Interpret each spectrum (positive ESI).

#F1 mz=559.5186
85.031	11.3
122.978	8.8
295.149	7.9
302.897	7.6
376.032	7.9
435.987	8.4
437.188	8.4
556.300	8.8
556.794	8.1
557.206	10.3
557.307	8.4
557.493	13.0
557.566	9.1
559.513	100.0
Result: Best ion formula, uncertain: C34H68N2NaO2+. Another ion of the same compound would help confirm this. Retention time: 14.1 min.

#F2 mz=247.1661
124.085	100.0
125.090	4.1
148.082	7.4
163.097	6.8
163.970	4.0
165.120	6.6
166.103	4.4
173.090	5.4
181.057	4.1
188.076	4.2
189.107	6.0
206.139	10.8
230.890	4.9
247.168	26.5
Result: Best ion formula, uncertain: C12H19N6+. A better scan would help confirm this. Much of the strong signal is not assigned to this ion. Retention time: 14.1 min.

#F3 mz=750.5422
93.069	8.2 = C7H9+
101.070	12.1
124.998	8.0
184.072	100.0 = C5H15NO4P+
185.079	10.9 = C9H13O4+
201.161	8.2
361.277	23.6
390.280	13.4
568.504	12.5
610.522	9.9
692.498	10.1 = C40H71NO6P+ (C3H6O lost)
746.613	8.6
747.619	16.7
750.552	27.3
Result: C43H77NO7P+; most likely C43H76NO7P as [M+H]+. No structure assigned. Estimated probability 0.81. Retention time: 14.1 min.

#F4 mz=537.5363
281.293	7.1 = C18H37N2+
282.279	100.0 = C18H36NO+
283.283	18.7
284.286	3.6
299.305	7.9 = C18H39N2O+
489.803	2.1
534.379	2.0
537.536	35.1 = C34H69N2O2+ (precursor)
Result: C34H69N2O2+; most likely C34H68N2O2 as [M+H]+. No structure assigned. A better scan would help confirm this. Estimated probability 0.77. Retention time: 14.2 min.
Ranked candidates for C34H68N2O2 [M+H]+: N-[2-(hexadecanoylamino)ethyl]hexadecanamide, CCCCCCCCCCCCCCCC(=O)NCCNC(=O)CCCCCCCCCCCCCCC 0.24; 2-hexyl-N-[2-(2-hexyldecanoylamino)ethyl]decanamide, CCCCCCCCC(CCCCCC)C(=O)NCCNC(=O)C(CCCCCC)CCCCCCCC 0.05; other 0.71

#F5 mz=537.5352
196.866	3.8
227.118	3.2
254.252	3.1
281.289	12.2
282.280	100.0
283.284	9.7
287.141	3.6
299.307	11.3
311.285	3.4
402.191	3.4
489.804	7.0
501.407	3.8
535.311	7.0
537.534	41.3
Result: Best ion formula, uncertain: C34H69N2O2+. A better scan would help confirm this. Retention time: 14.2 min.

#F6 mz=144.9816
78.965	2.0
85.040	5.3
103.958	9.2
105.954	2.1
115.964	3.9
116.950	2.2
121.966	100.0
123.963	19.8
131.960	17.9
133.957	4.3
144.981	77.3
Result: Likely inorganic or metal-containing ion. Estimated probability 0.80. Retention time: 14.1 min.

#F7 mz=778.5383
86.097	5.8 = C5H12N+
124.999	5.7
146.981	18.3 = C2H5NaO4P+
184.072	100.0
185.076	6.5
577.524	5.9
578.525	2.6
599.502	7.9 = C39H67O4+ (C3H11NNaO4P lost)
600.502	2.8
723.490	2.5
778.534	3.9 = C42H78NNaO8P+ (precursor)
Result: Best ion formula, uncertain: C42H78NNaO8P+. Another ion of the same compound would help confirm this. Estimated probability 0.79. Retention time: 14.1 min.

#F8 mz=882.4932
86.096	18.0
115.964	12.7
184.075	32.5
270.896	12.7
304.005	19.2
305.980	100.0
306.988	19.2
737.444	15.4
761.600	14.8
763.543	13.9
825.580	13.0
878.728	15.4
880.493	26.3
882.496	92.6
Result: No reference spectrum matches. Formula: undetermined. Small ions: 86.096 C5H12N+. Retention time: 14.1 min.

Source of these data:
Source: Homo sapiens
MS platform: maXis 4G
Preparation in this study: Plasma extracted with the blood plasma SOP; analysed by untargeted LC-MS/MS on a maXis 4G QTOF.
Clinical group: liver cirrhosis
Material: blood plasma
Project: Nobel twin study blood plasma
Keywords: blood, serum, twins, NAFLD, Cirrhosis
